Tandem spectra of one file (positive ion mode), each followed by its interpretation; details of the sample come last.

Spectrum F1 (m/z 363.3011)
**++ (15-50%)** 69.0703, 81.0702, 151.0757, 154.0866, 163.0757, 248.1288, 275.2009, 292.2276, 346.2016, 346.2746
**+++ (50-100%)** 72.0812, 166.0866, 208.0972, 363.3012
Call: Ion formula probably C22H39N2O2+. Retention 4.0 min.
Annotated peaks: 363.3012: C22H39N2O2+ precursor; 346.2746: C22H36NO2+; 292.2276: C18H30NO2+; 275.2009: C18H27O2+; 166.0866: C9H12NO2+; 163.0757: C10H11O2+; 154.0866: C8H12NO2+; 151.0757: C9H11O2+; 81.0702: C6H9+; 72.0812: C4H10N+; 69.0703: C5H9+

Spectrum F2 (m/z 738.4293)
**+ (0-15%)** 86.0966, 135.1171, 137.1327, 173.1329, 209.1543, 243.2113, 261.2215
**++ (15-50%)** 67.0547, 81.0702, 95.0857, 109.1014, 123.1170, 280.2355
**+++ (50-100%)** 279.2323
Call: Ion formula probably C36H68NO10S2+. This ion alone may not settle the call. Retention 4.0 min.
Annotated peaks: 279.2323: C18H31O2+; 261.2215: C18H29O+; 243.2113: C18H27+; 209.1543: C13H21O2+; 173.1329: C13H17+; 137.1327: C10H17+; 135.1171: C10H15+; 123.1170: C9H15+; 109.1014: C8H13+; 95.0857: C7H11+; 86.0966: C5H12N+; 81.0702: C6H9+; 67.0547: C5H7+

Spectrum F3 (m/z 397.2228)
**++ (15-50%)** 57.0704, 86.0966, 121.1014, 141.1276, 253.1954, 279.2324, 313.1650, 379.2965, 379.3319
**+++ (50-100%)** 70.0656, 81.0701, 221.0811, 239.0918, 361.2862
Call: Small ions: 141.1276 C9H17O+, 86.0966 C5H12N+, 81.0701 C6H9+, 70.0656 C4H8N+, 57.0704 C4H9+. Commonly read as 86.0966 (leucine or isoleucine immonium), 70.0656 (proline immonium), though other structures fit. Retention 4.0 min.

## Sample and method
Sample origin: Mus musculus
Instrument: Q Exactive
Method: C18 positive mode DDA Q Exactive
Material: feces
Dataset: Maternal Infant Mouse Antibiotics
Accession: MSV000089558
